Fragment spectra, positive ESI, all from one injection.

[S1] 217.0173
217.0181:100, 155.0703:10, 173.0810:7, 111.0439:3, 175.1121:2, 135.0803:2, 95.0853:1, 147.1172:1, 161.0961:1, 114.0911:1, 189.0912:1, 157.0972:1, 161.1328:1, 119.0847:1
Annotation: Low-mass fragments fit 111.0439 C6H7O2+. RT 23.5 min.

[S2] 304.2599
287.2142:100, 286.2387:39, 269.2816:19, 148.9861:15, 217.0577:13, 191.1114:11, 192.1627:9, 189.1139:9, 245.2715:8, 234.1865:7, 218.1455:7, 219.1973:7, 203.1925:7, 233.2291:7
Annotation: Ion formula probably C18H35NNaO+. This ion alone may not settle the call. Much of the strong signal is not assigned to this ion. RT 23.9 min.

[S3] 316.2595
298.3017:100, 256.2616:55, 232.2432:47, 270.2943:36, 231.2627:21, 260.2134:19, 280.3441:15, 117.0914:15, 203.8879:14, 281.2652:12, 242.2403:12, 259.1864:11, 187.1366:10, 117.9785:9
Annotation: Composition C19H35NNaO+; not identified further. This ion alone may not settle the call. Much of the strong signal is not assigned to this ion. RT 23.8 min.

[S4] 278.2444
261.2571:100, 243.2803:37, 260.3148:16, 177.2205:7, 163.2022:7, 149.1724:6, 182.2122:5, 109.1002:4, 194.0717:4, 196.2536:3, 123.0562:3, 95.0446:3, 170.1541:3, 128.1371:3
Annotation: Ion formula probably C16H33NNaO+. This ion alone may not settle the call. Much of the strong signal is not assigned to this ion. RT 23.3 min.

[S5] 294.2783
294.2791:100 <C19H36NO+ precursor>, 277.2528:25 <C19H33O+>, 259.2422:19 <C19H31+>, 95.0854:6 <C7H11+>, 109.1011:6 <C8H13+>, 123.1169:5 <C9H15+>, 97.1010:4 <C7H13+>, 265.2530:4 <C18H33O+>, 135.1169:3 <C10H15+>, 121.1013:3 <C9H13+>, 149.1326:3 <C11H17+>, 163.1484:3 <C12H19+>, 114.0913:3 <C6H12NO+>, 161.1326:3 <C12H17+>
Annotation: Likely the lipid FA 19:2 amide (C19H35NO, [M+H]+). Estimated probability 0.76. RT 23.7 min.

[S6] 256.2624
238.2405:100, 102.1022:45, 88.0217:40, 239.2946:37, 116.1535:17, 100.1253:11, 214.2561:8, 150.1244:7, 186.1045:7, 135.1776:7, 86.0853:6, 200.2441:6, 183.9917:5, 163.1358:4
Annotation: Ion formula probably C16H34NO+. A better scan would help confirm this. Much of the strong signal is not assigned to this ion. RT 22.7 min.

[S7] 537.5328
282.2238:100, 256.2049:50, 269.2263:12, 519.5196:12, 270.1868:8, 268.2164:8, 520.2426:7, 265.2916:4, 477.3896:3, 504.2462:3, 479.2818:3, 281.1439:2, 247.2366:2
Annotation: Ion formula probably C34H69N2O2+. A better scan would help confirm this. RT 24.0 min.

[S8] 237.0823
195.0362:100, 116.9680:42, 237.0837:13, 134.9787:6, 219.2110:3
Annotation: Probably not a sample metabolite as such: calcium adduct ion, CaC8H21O3S+. Estimated probability 0.93. RT 23.5 min.

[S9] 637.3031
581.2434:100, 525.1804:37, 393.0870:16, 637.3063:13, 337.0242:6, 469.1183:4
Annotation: Tentative formulas, best first: C29H49O15+ 0.65; C33H51O8P2+ 0.29. The first would be C29H48O15 as [M+H]+. Under C29H49O15+: main product ions: 581.2434 C25H41O15+, 525.1804 C21H33O15+, 469.1183 C17H25O15+, 393.0870 C11H21O15+, 337.0242 C7H13O15+. Mass differences fit C4H8 to 581.2434. RT 22.5 min.

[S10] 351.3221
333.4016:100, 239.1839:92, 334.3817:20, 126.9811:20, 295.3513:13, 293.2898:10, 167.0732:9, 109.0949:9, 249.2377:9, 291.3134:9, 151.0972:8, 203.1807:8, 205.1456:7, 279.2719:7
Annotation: Ion formula probably C19H39N6+. A better scan would help confirm this. Much of the strong signal is not assigned to this ion. RT 22.5 min.

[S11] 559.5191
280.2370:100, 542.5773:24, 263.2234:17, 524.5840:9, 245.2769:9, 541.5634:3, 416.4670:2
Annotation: Ion formula probably C36H67N2O2+. A better scan would help confirm this. RT 23.1 min.

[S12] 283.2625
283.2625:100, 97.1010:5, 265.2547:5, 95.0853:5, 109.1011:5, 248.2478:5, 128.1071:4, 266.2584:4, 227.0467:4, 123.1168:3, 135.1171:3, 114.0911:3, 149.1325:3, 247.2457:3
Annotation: Composition C18H35O2+; not identified further. RT 23.6 min.

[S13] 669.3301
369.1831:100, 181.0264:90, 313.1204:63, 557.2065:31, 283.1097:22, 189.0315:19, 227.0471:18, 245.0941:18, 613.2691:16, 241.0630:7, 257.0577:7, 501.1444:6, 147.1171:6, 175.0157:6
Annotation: Mass differences fit C4H8 to 613.2691. Low-mass fragments fit 147.1171 C11H15+. RT 23.4 min.

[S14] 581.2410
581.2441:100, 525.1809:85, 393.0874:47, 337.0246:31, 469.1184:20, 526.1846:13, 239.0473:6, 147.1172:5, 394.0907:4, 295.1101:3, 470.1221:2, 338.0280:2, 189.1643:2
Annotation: Mass differences fit C4H8 to 525.1809. Low-mass fragments fit 147.1172 C11H15+. RT 23.1 min.

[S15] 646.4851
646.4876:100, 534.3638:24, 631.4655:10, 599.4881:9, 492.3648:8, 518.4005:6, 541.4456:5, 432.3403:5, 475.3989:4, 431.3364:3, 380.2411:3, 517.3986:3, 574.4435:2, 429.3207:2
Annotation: Tentative formulas, best first: C35H68NO9+ 0.25. RT 23.9 min.

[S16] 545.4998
290.2450:100 <C17H33NNaO+>, 278.2473:77 <C18H32NO+>, 417.2743:43, 418.0465:14, 487.4535:12, 527.4777:8, 528.4648:3, 416.1025:2
Annotation: Ion C33H66N2NaO2+, likely [M+Na]+ of C33H66N2O2; structure open. This ion alone may not settle the call. Estimated probability 0.75. RT 23.7 min.

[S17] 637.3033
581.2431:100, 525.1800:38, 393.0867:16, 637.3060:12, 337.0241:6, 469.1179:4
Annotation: Tentative formulas, best first: C29H49O15+ 0.72. The first would be C29H48O15 as [M+H]+. Under C29H49O15+: main product ions: 581.2431 C25H41O15+, 525.1800 C21H33O15+, 393.0867 C11H21O15+, 337.0241 C7H13O15+. Mass differences fit C4H8 to 581.2431. RT 24.0 min.

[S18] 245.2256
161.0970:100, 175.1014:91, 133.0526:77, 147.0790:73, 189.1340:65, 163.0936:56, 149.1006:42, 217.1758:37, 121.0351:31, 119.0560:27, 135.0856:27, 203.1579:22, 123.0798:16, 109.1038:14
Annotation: Composition C18H29+; not identified further. A better scan would help confirm this. Much of the strong signal is not assigned to this ion. RT 23.2 min.

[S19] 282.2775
282.2790:100 <C18H36NO+ precursor>, 265.2529:23 <C18H33O+>, 247.2424:21 <C18H31+>, 97.1010:8 <C7H13+>, 135.1169:7 <C10H15+>, 114.0913:7 <C6H12NO+>, 149.1326:7 <C11H17+>, 111.1167:6 <C8H15+>, 95.0853:6 <C7H11+>, 128.1070:6 <C7H14NO+>, 109.1011:6 <C8H13+>, 163.1483:6, 142.1228:5 <C8H16NO+>, 177.1639:4
Annotation: Tentatively the lipid FA 18:1 amide (C18H35NO, [M+H]+). Estimated probability 0.61. RT 23.9 min.

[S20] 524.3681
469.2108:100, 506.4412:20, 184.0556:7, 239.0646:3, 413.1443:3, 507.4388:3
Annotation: Composition C26H55NO7P+; not identified further. A better scan would help confirm this. Much of the strong signal is not assigned to this ion. RT 23.3 min.

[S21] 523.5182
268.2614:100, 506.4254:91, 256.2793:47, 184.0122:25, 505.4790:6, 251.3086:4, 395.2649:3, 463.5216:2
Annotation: Ion formula probably C33H67N2O2+. A better scan would help confirm this. Much of the strong signal is not assigned to this ion. RT 23.4 min.

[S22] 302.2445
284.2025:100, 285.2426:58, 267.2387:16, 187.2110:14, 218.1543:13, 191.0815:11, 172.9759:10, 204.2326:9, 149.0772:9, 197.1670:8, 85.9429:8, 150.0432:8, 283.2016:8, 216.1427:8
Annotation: Composition C18H33NNaO+; not identified further. This ion alone may not settle the call. RT 23.0 min.

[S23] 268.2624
268.2638:100 <C17H34NO+ precursor>, 233.2269:34 <C17H29+>, 251.2373:29 <C17H31O+>, 97.1011:12 <C7H13+>, 135.1170:10 <C10H15+>, 114.0914:10 <C6H12NO+>, 149.1328:9, 128.1071:7 <C7H14NO+>, 163.1484:7, 111.1169:7 <C8H15+>, 121.1013:7 <C9H13+>, 95.0854:6 <C7H11+>, 142.1230:5 <C8H16NO+>, 100.0756:5 <C5H10NO+>
Annotation: Tentatively the lipid FA 17:1 amide (C17H33NO, [M+H]+). Estimated probability 0.57. RT 23.3 min.

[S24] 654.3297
581.2427:100 <C29H43O8P2+>, 637.3068:38 <C33H51O8P2+>, 525.1835:22, 393.0873:7 <C15H23O8P2+>, 413.0266:4, 204.1283:4, 598.2647:4, 467.0462:4, 323.8386:3, 576.3624:3, 218.7861:3, 331.9624:3, 118.1301:3, 126.9509:3
Annotation: Ion formula probably C33H54NO8P2+. Estimated probability 0.58. RT 22.5 min.
Chance of each structure for C33H50O8P2 [M+NH4]+: CC(C)(C)c1ccc(OP2(=O)OCC3(CO2)COP(=O)(Oc2ccc(C(C)(C)C)cc2C(C)(C)C)OC3)c(C(C)(C)C)c1 (0.33) | other (0.67)

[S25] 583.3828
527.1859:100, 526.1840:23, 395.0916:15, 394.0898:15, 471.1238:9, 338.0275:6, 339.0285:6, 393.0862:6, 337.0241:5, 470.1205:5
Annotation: Ion formula probably C33H51N4O5+. This ion alone may not settle the call. RT 22.7 min.

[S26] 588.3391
370.1757:100 <C20H24N3O4+>, 151.9491:11, 241.1087:8, 219.1295:3, 570.4448:2, 371.1852:2
Annotation: Likely CC(C)(C)c1cc(Cn2c(=O)[nH]c(=O)n(Cc3cc(C(C)(C)C)c(O)c(C(C)(C)C)c3)c2=O)cc(C(C)(C)C)c1O (C33H47N3O5, [M+Na]+). Likely class: Benzene and substituted derivatives. A better scan would help confirm this. Estimated probability 0.71. RT 22.6 min.
Chance of each structure for C33H47N3O5 [M+Na]+: CC(C)(C)c1cc(Cn2c(=O)[nH]c(=O)n(Cc3cc(C(C)(C)C)c(O)c(C(C)(C)C)c3)c2=O)cc(C(C)(C)C)c1O (0.71) | other (0.29)

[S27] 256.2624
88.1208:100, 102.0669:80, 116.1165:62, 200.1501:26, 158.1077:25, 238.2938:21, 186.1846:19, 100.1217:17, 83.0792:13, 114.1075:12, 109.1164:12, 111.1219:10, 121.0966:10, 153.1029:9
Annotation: Ion formula probably C16H34NO+. Much of the strong signal is not assigned to this ion. RT 23.7 min.

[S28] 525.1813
525.1813:100 <C25H35O8P2+ precursor>, 469.1189:64 <C21H27O8P2+>, 239.0477:28 <C11H12O4P+>, 470.1225:14, 413.0565:8 <C17H19O8P2+>, 337.0252:5 <C11H15O8P2+>, 141.0705:5 <C11H9+>, 227.0479:5, 283.1104:4 <C14H20O4P+>, 295.1106:3 <C15H20O4P+>, 240.0510:3, 393.0881:3, 159.0812:2, 169.0768:2
Annotation: Ion C25H35O8P2+, likely [M+H]+ of C25H34O8P2; structure open. Estimated probability 0.75. RT 22.9 min.
Chance of each structure for C25H34O8P2 [M+H]+: CC(C)(C)c1ccc(OP2(=O)OCC3(CO2)COP(=O)(Oc2ccc(C(C)(C)C)cc2)OC3)cc1 (in silico) (0.12) | CC(C)(C)c1ccccc1OP1(=O)OCC2(CO1)COP(=O)(Oc1ccccc1C(C)(C)C)OC2 (in silico) (0.05) | other (0.83)

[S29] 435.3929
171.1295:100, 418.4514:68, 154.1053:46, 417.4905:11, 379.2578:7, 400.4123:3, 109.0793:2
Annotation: Composition C27H51N2O2+; not identified further. A better scan would help confirm this. Much of the strong signal is not assigned to this ion. RT 23.5 min.

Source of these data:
Organism or sample type: Homo sapiens
Mass spectrometer: LTQ Orbitrap Velos
Sample metadata: material: Calu-3 2B4 cells; method: lipidomics, positive mode; time: 18 hours; treatment: MERS-CoV delta35 mutant infection
Title: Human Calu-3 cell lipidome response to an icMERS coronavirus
